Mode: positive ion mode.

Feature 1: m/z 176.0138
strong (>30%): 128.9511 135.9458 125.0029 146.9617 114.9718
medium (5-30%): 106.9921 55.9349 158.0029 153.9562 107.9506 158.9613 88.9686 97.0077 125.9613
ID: Reads as inorganic or metal-containing ion. RT 0.5 min.

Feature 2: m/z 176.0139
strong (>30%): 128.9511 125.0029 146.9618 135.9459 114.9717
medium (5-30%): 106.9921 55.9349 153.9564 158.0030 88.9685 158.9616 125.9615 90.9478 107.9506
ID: Reads as inorganic or metal-containing ion. RT 1.7 min.

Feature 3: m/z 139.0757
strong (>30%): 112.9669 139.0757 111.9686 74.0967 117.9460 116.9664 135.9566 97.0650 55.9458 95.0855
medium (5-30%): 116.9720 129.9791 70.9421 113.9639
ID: Ion formula probably C8H11O2+. Much of the strong signal is not assigned to this ion. RT 2.3 min.

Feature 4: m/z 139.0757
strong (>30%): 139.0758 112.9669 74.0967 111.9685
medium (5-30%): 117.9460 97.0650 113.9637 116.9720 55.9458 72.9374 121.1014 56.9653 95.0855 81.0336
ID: Ion formula probably C8H11O2+. Much of the strong signal is not assigned to this ion. RT 3.4 min.

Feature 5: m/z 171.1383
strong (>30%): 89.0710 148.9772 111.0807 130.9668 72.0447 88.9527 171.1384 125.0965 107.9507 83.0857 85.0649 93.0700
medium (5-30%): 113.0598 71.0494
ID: C10H19O2+; most likely C10H18O2 as [M+H]+. No structure assigned. RT 3.5 min.

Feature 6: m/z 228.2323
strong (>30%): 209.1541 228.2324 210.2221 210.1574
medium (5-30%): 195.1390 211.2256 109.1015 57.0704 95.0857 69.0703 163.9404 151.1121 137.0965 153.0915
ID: C14H30NO+; most likely C14H29NO as [M+H]+. No structure assigned. RT 3.7 min.

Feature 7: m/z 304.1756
strong (>30%): 90.9767 97.0649 [C6H9O+] 199.1696 [C12H23O2+] 113.0598 [C6H9O2+]
medium (5-30%): 99.0443 [C5H7O2+] 111.0805 [C7H11O+] 57.0339 [C3H5O+] 71.0495 [C4H7O+] 81.0700 [C6H9+] 123.0807 [C8H11O+] 93.0700 [C7H9+] 95.0856 [C7H11+] 101.0598 [C5H9O2+] 109.0651 [C7H9O+]
ID: Ion formula probably C14H26NO6+. RT 3.8 min.

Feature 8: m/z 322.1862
strong (>30%): 199.1698 [C12H23O2+]
medium (5-30%): 99.0442 [C5H7O2+] 57.0340 [C3H5O+] 111.0807 [C7H11O+] 200.1731 95.0855 [C7H11+] 113.0599 [C6H9O2+] 83.0492 [C5H7O+] 97.0649 [C6H9O+] 123.0807 [C8H11O+] 59.0497 [C3H7O+] 71.0495 [C4H7O+] 90.9769 264.1613
ID: C14H28NO7+; most likely C14H24O7 as [M+NH4]+. No structure assigned. RT 3.8 min.

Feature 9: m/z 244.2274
strong (>30%): 226.2166 [C14H28NO+ (H2O lost)] 226.1803 244.2273 [C14H30NO2+ precursor] 180.1751 [C12H22N+ (C2H8O2 lost)]
medium (5-30%): 100.0759 [C5H10NO+] 227.2201 163.1483 [C12H19+ (C2H11NO2 lost)] 95.0856 [C7H11+] 81.0701 [C6H9+] 109.1014 [C8H13+] 227.1841 113.0599 [C6H9O2+] 107.0857 [C8H11+] 169.0861
ID: C14H30NO2+; most likely C14H29NO2 as [M+H]+. No structure assigned. RT 3.8 min.

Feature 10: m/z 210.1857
strong (>30%): 210.1856 [C13H24NO+ precursor]
medium (5-30%): 123.0808 [C8H11O+ (C5H13N lost)] 95.0856 [C7H11+] 80.9481 81.0701 [C6H9+] 69.0702 [C5H9+] 109.1014 [C8H13+] 193.1593 [C13H21O+ (NH3 lost)] 119.0859 168.0769 151.1120 [C10H15O+ (C3H9N lost)] 107.0856 [C8H11+] 83.0856 [C6H11+] 114.1280 [C7H16N+ (C6H8O lost)]
ID: The ion is C13H24NO+. A better scan would help confirm this. RT 3.9 min.

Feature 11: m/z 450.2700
strong (>30%): 245.1386 [C12H21O5+] 227.1282 [C12H19O4+] 125.0966 [C8H13O+]
medium (5-30%): 97.1013 [C7H13+] 415.2327 [C21H35O8+ (H2O + NH3 lost)] 171.1018 [C9H15O3+] 189.1126 [C9H17O4+] 397.2231 [C21H33O7+ (2 H2O + NH3 lost)] 97.0647 [C6H9O+] 258.9831 126.0996 140.9204 447.0107 121.1439
ID: Ion formula probably C21H40NO9+. RT 4.0 min.

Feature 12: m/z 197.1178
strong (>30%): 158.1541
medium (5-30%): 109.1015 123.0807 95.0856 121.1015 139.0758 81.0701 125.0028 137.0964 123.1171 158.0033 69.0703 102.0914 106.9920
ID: Ion formula probably C11H17O3+. Much of the strong signal is not assigned to this ion. RT 4.0 min.

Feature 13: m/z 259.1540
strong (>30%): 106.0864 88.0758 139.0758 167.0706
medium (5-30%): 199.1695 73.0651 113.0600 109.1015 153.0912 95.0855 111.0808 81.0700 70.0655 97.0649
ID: Small ions: 153.0912 C9H13O2+, 139.0758 C8H11O2+, 113.0600 C6H9O2+, 111.0808 C7H11O+, 109.1015 C8H13+, 106.0864 C4H12NO2+, 97.0649 C6H9O+, 95.0855 C7H11+, 88.0758 C4H10NO+, 81.0700 C6H9+, 73.0651 C4H9O+, 70.0655 C4H8N+. Formula: undetermined. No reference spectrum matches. RT 4.1 min.

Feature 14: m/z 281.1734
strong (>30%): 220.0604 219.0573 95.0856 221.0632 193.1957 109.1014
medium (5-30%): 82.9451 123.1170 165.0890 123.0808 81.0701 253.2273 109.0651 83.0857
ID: Small ions: 123.1170 C9H15+, 123.0808 C8H11O+, 109.1014 C8H13+, 109.0651 C7H9O+, 95.0856 C7H11+, 83.0857 C6H11+, 81.0701 C6H9+. Formula: undetermined. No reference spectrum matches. RT 4.2 min.

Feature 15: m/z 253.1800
strong (>30%): 217.1589 [C15H21O+ (2 H2O lost)] 137.0965 [C9H13O+] 83.0857 [C6H11+] 121.1016 [C9H13+] 69.0703 [C5H9+] 212.2375 235.1695 [C15H23O2+ (H2O lost)] 159.1168 [C12H15+ (C3H10O3 lost)] 109.1015 [C8H13+] 177.1274 [C12H17O+ (C3H8O2 lost)] 135.0806 [C9H11O+] 123.0807 [C8H11O+] 253.1795 [C15H25O3+ precursor] 125.0964 [C8H13O+]
ID: C15H25O3+; most likely C15H24O3 as [M+H]+. No structure assigned. RT 4.4 min.

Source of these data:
Sample: blank injection
